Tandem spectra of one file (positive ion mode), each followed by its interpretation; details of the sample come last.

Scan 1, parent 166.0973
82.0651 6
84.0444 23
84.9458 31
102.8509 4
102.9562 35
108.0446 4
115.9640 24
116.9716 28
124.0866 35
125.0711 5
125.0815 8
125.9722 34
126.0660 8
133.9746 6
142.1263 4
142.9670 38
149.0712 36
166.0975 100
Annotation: The ion is C8H12N3O+. RT 702 s.

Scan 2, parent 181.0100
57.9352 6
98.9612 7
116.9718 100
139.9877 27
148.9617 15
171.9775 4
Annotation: Reads as inorganic or metal-containing ion. RT 703 s.

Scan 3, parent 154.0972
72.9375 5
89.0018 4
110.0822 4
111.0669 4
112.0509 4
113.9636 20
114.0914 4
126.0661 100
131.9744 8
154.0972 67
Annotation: C7H12N3O+; most likely C7H11N3O as [M+H]+. No structure assigned. RT 703 s.
Chance of each structure for C7H11N3O [M+H]+: 0.12 4-ethoxy-6-methylpyrimidin-2-amine, CCOc1cc(C)nc(N)n1 | 0.88 something else
Peak formulas, by exact mass: 154.0972: precursor | 126.0661: C5H8N3O+ (loss of C2H4) | 114.0914: C6H12NO+ (loss of CN2) | 112.0509: C4H6N3O+ (loss of C3H6)

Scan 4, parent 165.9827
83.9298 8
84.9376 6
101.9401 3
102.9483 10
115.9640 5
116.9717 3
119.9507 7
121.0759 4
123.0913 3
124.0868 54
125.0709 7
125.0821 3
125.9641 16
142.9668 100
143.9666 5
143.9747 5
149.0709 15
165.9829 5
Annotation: Reads as inorganic or metal-containing ion. This scan alone may not settle the call. RT 705 s.

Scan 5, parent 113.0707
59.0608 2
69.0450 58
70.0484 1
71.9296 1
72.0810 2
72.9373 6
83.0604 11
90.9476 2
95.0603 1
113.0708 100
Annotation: [M+H]+ of C5H8N2O; best candidate, uncertain: OCCn1ccnc1. Likely class: Azoles. RT 705 s.
Chance of each structure for C5H8N2O [M+H]+: 0.57 OCCn1ccnc1 | 0.43 something else
Peak formulas, by exact mass: 113.0708: precursor | 83.0604: C4H7N2+ (loss of CH2O) | 69.0450: C3H5N2+ (loss of C2H4O)

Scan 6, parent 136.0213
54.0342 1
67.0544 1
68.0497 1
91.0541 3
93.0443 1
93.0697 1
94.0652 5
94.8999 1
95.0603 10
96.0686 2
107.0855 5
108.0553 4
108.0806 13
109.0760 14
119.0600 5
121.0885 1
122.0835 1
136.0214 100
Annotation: Ion formula probably C7H6NS+. The call may need more than this one scan. RT 705 s.

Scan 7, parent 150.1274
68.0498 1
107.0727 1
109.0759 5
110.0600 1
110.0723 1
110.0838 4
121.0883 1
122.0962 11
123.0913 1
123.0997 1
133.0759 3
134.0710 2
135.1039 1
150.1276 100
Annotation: The ion is C10H16N+. RT 706 s.

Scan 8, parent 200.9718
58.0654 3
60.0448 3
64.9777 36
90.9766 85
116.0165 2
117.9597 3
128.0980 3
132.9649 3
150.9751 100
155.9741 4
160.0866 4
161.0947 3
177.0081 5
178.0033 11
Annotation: Reads as inorganic or metal-containing ion. RT 707 s.

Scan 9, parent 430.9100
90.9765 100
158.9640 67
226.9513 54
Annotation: Reads as inorganic or metal-containing ion. RT 708 s.

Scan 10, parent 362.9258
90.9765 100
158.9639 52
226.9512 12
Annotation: Probably not a sample metabolite as such: salt cluster ion, C5H5O10Na6+. RT 708 s.

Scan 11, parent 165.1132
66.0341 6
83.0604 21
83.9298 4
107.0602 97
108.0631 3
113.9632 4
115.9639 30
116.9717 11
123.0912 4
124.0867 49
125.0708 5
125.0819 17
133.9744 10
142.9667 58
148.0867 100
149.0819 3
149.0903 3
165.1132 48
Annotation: Ion formula probably C8H13N4+. RT 708 s.
Peak formulas, by exact mass: 165.1132: precursor | 148.0867: C8H10N3+ (loss of NH3) | 125.0819: C5H9N4+ (loss of C3H4) | 124.0867: C6H10N3+ (loss of C2H3N) | 107.0602: C6H7N2+ (loss of C2H6N2) | 83.0604: C4H7N2+ (loss of C4H6N2) | 66.0341: C4H4N+ (loss of C4H9N3)

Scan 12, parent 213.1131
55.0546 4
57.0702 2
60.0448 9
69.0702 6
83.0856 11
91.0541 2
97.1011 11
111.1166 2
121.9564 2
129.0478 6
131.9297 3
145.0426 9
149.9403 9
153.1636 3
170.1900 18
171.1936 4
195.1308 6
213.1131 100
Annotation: Reads as inorganic or metal-containing ion. This scan alone may not settle the call. RT 709 s.

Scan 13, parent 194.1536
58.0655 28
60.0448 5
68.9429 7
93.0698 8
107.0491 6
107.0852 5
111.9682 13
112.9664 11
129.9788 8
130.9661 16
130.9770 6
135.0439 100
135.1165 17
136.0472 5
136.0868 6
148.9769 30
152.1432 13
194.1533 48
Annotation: C12H20NO+; most likely C12H19NO as [M+H]+. No structure assigned. RT 709 s.

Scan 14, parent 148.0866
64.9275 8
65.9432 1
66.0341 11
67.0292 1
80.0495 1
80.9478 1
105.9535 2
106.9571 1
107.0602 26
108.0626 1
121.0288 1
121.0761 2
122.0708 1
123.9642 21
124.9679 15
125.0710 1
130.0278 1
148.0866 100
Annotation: The ion is C8H10N3+. RT 709 s.

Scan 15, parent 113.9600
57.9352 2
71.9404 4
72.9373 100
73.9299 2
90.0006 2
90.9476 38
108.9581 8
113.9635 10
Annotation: Reads as inorganic or metal-containing ion. RT 710 s.

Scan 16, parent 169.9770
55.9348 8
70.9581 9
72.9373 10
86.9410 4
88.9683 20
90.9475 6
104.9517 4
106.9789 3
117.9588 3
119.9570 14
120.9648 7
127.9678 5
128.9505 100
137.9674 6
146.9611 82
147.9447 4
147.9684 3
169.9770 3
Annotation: Reads as inorganic or metal-containing ion. RT 711 s.

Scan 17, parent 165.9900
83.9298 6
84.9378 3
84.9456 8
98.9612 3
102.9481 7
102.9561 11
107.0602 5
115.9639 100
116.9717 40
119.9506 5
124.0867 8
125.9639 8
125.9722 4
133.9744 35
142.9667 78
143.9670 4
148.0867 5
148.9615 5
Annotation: Reads as inorganic or metal-containing ion. RT 711 s.

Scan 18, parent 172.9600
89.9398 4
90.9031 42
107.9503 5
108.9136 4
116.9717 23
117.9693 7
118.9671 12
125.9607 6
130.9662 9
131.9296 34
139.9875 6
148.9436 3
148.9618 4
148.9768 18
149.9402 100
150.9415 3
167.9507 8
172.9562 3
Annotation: Reads as inorganic or metal-containing ion. RT 711 s.

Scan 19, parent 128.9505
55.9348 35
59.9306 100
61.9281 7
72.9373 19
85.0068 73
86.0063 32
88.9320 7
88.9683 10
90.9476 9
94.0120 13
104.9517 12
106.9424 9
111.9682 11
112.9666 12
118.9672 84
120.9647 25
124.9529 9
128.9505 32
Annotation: Reads as inorganic or metal-containing ion. RT 711 s.

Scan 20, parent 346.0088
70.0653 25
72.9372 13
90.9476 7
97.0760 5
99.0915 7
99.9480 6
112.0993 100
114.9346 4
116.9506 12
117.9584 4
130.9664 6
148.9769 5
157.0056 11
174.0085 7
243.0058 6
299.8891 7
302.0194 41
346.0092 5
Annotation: Probably not a sample metabolite as such: iron adduct ion, FeC10H14N2O8+. RT 712 s.

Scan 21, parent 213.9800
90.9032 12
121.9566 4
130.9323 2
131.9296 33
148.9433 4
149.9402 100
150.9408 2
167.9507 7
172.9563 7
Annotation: Reads as inorganic or metal-containing ion. RT 712 s.

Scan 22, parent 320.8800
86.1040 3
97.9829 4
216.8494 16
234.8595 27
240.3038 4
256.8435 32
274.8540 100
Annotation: Reads as inorganic or metal-containing ion. RT 712 s.

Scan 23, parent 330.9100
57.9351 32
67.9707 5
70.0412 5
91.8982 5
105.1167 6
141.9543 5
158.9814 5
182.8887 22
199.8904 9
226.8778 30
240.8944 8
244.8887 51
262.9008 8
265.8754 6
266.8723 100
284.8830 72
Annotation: Reads as inorganic or metal-containing ion. RT 713 s.

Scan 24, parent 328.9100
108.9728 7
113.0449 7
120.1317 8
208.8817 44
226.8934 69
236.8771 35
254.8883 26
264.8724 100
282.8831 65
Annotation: Reads as inorganic or metal-containing ion. RT 714 s.

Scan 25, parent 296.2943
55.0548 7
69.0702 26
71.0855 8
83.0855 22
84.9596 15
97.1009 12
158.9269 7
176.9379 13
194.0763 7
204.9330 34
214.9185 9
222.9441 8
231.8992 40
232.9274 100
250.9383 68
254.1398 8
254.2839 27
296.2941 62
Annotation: Reads as inorganic or metal-containing ion. RT 714 s.

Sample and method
Acquired on: Q Exactive
Study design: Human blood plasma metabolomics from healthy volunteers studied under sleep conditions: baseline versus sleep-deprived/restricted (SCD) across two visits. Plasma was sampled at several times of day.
Run type: blank
Method: C18 positive mode Q Exactive
Project: ONR Primary - Human-Plasma
